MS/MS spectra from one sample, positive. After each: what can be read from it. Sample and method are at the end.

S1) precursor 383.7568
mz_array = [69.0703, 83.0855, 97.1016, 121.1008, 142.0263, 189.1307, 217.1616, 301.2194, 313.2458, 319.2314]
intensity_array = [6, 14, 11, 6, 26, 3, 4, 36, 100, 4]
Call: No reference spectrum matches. Formula: undetermined. By mass alone: 121.1008 C9H13+, 97.1016 C7H13+, 83.0855 C6H11+, 69.0703 C5H9+. Observed at 1026 s.

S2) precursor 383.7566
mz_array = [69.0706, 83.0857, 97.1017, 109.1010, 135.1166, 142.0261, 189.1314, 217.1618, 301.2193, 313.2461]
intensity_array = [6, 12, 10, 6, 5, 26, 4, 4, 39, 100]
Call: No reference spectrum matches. Formula: undetermined. By mass alone: 109.1010 C8H13+, 97.1017 C7H13+, 83.0857 C6H11+. Observed at 1028 s.

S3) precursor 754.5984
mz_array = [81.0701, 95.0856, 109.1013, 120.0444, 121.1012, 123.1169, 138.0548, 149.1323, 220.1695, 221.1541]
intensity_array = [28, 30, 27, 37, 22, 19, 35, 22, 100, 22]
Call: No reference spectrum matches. Formula: undetermined. By mass alone: 149.1323 C11H17+, 138.0548 C7H8NO2+, 123.1169 C9H15+, 121.1012 C9H13+, 109.1013 C8H13+, 95.0856 C7H11+, 81.0701 C6H9+. Observed at 1029 s.

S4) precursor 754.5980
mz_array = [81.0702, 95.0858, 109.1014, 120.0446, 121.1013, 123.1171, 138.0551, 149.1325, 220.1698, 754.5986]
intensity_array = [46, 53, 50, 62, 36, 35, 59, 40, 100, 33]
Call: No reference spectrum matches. Formula: undetermined. By mass alone: 149.1325 C11H17+, 138.0551 C7H8NO2+, 123.1171 C9H15+, 121.1013 C9H13+, 109.1014 C8H13+, 95.0858 C7H11+, 81.0702 C6H9+. Observed at 1030 s.

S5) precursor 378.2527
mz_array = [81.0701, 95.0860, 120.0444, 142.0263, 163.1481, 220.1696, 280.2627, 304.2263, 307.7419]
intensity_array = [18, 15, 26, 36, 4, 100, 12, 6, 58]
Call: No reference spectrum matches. Formula: undetermined. By mass alone: 95.0860 C7H11+, 81.0701 C6H9+. Observed at 1037 s.

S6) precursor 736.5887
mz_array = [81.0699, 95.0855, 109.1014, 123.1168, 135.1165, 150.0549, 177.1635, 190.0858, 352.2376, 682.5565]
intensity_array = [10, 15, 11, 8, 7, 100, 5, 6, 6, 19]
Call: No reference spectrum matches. Candidate ion formulas, none certain: C47H78NO5+, score 0.33. Precursor loses 3 H2O to 682.5565. By mass alone: 135.1165 C10H15+, 123.1168 C9H15+, 109.1014 C8H13+, 95.0855 C7H11+, 81.0699 C6H9+. Observed at 1039 s.

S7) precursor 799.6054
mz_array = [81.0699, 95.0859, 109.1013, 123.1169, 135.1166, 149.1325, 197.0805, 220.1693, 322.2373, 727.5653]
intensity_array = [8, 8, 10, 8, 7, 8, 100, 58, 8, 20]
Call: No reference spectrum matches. Formula: undetermined. By mass alone: 149.1325 C11H17+, 135.1166 C10H15+, 123.1169 C9H15+, 109.1013 C8H13+, 95.0859 C7H11+, 81.0699 C6H9+. Observed at 1041 s.

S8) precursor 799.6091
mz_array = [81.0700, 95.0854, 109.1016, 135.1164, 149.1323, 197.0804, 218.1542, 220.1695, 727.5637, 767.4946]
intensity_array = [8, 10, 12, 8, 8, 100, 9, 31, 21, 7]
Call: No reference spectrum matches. Formula: undetermined. By mass alone: 149.1323 C11H17+, 135.1164 C10H15+, 109.1016 C8H13+, 95.0854 C7H11+, 81.0700 C6H9+. Observed at 1045 s.

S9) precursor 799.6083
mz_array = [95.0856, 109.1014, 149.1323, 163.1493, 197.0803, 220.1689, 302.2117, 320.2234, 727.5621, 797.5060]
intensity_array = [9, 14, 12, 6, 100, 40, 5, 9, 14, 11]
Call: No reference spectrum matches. Formula: undetermined. By mass alone: 149.1323 C11H17+, 109.1014 C8H13+, 95.0856 C7H11+. Observed at 1047 s.

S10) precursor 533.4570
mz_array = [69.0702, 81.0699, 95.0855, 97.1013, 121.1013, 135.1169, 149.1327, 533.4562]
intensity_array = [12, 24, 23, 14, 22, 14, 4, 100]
ann = ["C5H9+", "C6H9+", "C7H11+", "C7H13+", "C9H13+", "C10H15+", "C11H17+", "C34H61O4+ (precursor)"]
Call: Ion formula probably C34H61O4+. Observed at 1050 s.

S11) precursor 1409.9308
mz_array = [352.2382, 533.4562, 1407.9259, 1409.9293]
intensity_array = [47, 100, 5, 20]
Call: Ion formula probably C74H139O20P2+. Another ion of the same compound would help confirm this. Some main peaks are unassigned, so the spectrum may be mixed. Observed at 1056 s.

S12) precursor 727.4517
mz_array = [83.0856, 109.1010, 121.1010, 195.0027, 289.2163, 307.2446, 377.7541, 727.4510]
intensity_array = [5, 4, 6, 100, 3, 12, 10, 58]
ann = ["C6H11+", "", "C9H13+", "C3H9NaO6P+", "", "", "", "C37H69NaO10P+ (precursor)"]
Call: Ion formula probably C37H69NaO10P+. Observed at 1057 s.

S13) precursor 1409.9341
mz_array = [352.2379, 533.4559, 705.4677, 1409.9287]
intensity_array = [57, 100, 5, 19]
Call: Ion formula probably C74H139O20P2+. Another ion of the same compound would help confirm this. Some main peaks are unassigned, so the spectrum may be mixed. Observed at 1059 s.

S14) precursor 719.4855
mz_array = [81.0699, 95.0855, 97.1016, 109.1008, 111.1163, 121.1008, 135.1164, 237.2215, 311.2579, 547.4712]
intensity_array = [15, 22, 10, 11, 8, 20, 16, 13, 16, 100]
ann = ["C6H9+", "C7H11+", "C7H13+", "C8H13+", "C8H15+", "C9H13+", "C10H15+", "C16H29O+", "C19H35O3+", "C35H63O4+"]
Call: Ion formula probably C38H72O10P+. Observed at 1061 s.

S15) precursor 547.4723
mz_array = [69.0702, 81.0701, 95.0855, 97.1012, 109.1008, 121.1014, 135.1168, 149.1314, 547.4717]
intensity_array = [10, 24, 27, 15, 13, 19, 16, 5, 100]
ann = ["C5H9+", "C6H9+", "C7H11+", "C7H13+", "C8H13+", "C9H13+", "C10H15+", "C11H17+", "C35H63O4+ (precursor)"]
Call: Ion formula C35H63O4+; adduct and structure open. Likely class: Glycerolipids. This scan alone may not settle the call. Observed at 1062 s.

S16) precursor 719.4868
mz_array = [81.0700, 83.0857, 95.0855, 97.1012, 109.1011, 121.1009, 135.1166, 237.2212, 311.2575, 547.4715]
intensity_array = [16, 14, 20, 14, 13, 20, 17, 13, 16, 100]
ann = ["C6H9+", "C6H11+", "C7H11+", "C7H13+", "C8H13+", "C9H13+", "C10H15+", "C16H29O+", "C19H35O3+", "C35H63O4+"]
Call: Ion formula probably C38H72O10P+. Observed at 1062 s.

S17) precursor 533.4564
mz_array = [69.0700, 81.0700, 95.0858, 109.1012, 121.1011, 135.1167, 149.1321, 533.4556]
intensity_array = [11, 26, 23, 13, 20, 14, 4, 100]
ann = ["C5H9+", "C6H9+", "C7H11+", "C8H13+", "C9H13+", "C10H15+", "C11H17+", "C34H61O4+ (precursor)"]
Call: Ion formula probably C34H61O4+. Observed at 1063 s.

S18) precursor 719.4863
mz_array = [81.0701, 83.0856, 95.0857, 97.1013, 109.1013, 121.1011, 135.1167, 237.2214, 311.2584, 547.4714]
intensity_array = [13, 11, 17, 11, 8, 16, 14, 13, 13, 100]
ann = ["C6H9+", "C6H11+", "C7H11+", "C7H13+", "C8H13+", "C9H13+", "C10H15+", "C16H29O+", "C19H35O3+", "C35H63O4+"]
Call: Ion formula probably C38H72O10P+. Observed at 1064 s.

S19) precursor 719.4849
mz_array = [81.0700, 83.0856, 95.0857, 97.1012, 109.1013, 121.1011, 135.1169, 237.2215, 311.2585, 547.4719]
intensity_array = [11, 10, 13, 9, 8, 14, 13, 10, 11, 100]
ann = ["C6H9+", "C6H11+", "C7H11+", "C7H13+", "C8H13+", "C9H13+", "C10H15+", "C16H29O+", "C19H35O3+", "C35H63O4+"]
Call: Ion formula probably C38H72O10P+. Observed at 1076 s.

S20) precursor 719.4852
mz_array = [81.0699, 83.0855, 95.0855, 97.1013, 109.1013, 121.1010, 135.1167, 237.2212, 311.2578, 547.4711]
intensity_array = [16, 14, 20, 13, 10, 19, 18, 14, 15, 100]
ann = ["C6H9+", "C6H11+", "C7H11+", "C7H13+", "C8H13+", "C9H13+", "C10H15+", "C16H29O+", "C19H35O3+", "C35H63O4+"]
Call: Ion formula probably C38H72O10P+. Observed at 1079 s.

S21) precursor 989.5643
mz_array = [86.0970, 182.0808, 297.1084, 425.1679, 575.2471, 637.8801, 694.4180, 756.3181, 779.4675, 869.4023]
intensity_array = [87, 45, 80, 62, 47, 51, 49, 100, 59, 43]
ann = ["C5H12N+", "C9H12NO3+", "C13H17N2O6+", "", "C28H37N3O10+•", "", "C40H58N2O8+•", "", "C53H63O5+", ""]
Call: Ion formula probably C58H77N4O10+. Another ion of the same compound would help confirm this. Observed at 1082 s.

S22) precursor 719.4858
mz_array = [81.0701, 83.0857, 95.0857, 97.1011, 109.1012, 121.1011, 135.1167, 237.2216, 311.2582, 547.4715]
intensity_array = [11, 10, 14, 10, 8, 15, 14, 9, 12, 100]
ann = ["C6H9+", "C6H11+", "C7H11+", "C7H13+", "C8H13+", "C9H13+", "C10H15+", "C16H29O+", "C19H35O3+", "C35H63O4+"]
Call: Ion formula probably C38H72O10P+. Observed at 1091 s.

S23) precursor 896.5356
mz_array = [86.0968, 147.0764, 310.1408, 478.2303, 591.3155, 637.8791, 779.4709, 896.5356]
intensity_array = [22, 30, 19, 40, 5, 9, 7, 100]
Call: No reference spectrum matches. Formula: undetermined. By mass alone: 147.0764 C5H11N2O3+, 86.0968 C5H12N+. Observed at 1092 s.

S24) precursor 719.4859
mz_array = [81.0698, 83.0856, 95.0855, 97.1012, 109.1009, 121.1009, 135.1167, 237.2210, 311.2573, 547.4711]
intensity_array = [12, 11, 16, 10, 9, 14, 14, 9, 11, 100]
ann = ["C6H9+", "C6H11+", "C7H11+", "C7H13+", "C8H13+", "C9H13+", "C10H15+", "C16H29O+", "C19H35O3+", "C35H63O4+"]
Call: Ion formula probably C38H72O10P+. Observed at 1093 s.

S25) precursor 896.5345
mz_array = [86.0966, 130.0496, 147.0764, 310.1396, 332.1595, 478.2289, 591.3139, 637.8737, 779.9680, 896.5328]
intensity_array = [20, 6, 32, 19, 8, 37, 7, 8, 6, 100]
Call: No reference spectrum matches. Formula: undetermined. By mass alone: 147.0764 C5H11N2O3+, 130.0496 C5H8NO3+, 86.0966 C5H12N+. Observed at 1093 s.

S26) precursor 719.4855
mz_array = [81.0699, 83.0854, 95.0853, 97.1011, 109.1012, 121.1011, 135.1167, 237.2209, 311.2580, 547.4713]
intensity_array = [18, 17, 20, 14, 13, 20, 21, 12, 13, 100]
ann = ["C6H9+", "C6H11+", "C7H11+", "C7H13+", "C8H13+", "C9H13+", "C10H15+", "C16H29O+", "C19H35O3+", "C35H63O4+"]
Call: Ion formula probably C38H72O10P+. Observed at 1094 s.

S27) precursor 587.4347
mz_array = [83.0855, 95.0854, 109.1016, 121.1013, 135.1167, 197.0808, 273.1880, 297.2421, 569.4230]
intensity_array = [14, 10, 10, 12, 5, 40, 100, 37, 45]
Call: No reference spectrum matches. Candidate ion formulas, none certain: C33H63O6S+, score 0.26. Precursor loses H2O to 569.4230. By mass alone: 135.1167 C10H15+, 121.1013 C9H13+, 109.1016 C8H13+, 95.0854 C7H11+, 83.0855 C6H11+. Observed at 1098 s.

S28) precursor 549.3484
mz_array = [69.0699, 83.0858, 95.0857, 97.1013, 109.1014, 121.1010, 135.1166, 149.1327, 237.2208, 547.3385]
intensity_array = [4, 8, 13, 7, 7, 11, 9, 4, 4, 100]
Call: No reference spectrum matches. Formula: undetermined. By mass alone: 135.1166 C10H15+, 121.1010 C9H13+, 109.1014 C8H13+, 97.1013 C7H13+, 95.0857 C7H11+, 83.0858 C6H11+. Observed at 1099 s.

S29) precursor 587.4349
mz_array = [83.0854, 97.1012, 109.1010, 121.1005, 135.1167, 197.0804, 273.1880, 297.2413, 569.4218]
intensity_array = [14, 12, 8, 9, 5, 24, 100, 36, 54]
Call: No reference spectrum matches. Candidate ion formulas, none certain: C33H63O6S+, score 0.08. By mass alone: 135.1167 C10H15+, 121.1005 C9H13+, 109.1010 C8H13+, 97.1012 C7H13+, 83.0854 C6H11+. Observed at 1100 s.

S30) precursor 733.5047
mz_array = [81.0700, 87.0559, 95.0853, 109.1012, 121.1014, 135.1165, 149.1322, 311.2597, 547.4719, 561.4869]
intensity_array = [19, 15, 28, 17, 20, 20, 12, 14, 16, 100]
ann = ["C6H9+", "", "C7H11+", "C8H13+", "C9H13+", "C10H15+", "C11H17+", "", "C35H63O4+", "C36H65O4+"]
Call: Ion formula probably C39H74O10P+. Observed at 1101 s.

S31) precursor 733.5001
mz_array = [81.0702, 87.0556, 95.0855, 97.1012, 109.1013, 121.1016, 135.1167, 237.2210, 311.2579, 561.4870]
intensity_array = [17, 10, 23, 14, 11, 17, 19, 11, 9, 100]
ann = ["C6H9+", "", "C7H11+", "C7H13+", "C8H13+", "C9H13+", "C10H15+", "C16H29O+", "C19H35O3+", "C36H65O4+"]
Call: Ion formula probably C39H74O10P+. Observed at 1103 s.

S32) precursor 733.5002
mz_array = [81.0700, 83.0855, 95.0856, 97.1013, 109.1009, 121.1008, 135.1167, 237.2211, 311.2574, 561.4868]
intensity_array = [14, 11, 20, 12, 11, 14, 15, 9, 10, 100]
ann = ["C6H9+", "C6H11+", "C7H11+", "C7H13+", "C8H13+", "C9H13+", "C10H15+", "C16H29O+", "C19H35O3+", "C36H65O4+"]
Call: Ion formula probably C39H74O10P+. Observed at 1104 s.

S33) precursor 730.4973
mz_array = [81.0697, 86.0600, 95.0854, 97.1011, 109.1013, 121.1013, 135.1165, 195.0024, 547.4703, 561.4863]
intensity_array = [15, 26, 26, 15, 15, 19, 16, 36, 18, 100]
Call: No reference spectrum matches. Candidate ion formulas, none certain: C37H74NNaO9P+, score 0.38. By mass alone: 135.1165 C10H15+, 121.1013 C9H13+, 109.1013 C8H13+, 97.1011 C7H13+, 95.0854 C7H11+, 86.0600 C4H8NO+, 81.0697 C6H9+. Observed at 1106 s.

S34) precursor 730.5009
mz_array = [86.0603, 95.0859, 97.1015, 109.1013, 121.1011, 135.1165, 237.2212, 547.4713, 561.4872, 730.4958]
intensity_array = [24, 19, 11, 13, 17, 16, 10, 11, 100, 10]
ann = ["C4H8NO+", "C7H11+", "C7H13+", "C8H13+", "C9H13+", "C10H15+", "C16H29O+", "C35H63O4+", "C36H65O4+", "C39H73NO9P+ (precursor)"]
Call: Likely the lipid PE 34:3;O (C39H72NO9P, [M+H]+). This scan alone may not settle the call. Observed at 1111 s.

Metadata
Organism or sample type: Pseudoalteromonas
Instrument: impact II
Preparation in this study: Cultures on agar or in broth extracted with 2:2:1 MeOH:EtOAc:H2O, wet or lyophilized; LC-MS/MS on a Bruker impact II QTOF.
Strain: DL2-2.2
Medium: agar
Extract: Lyophilized
Project: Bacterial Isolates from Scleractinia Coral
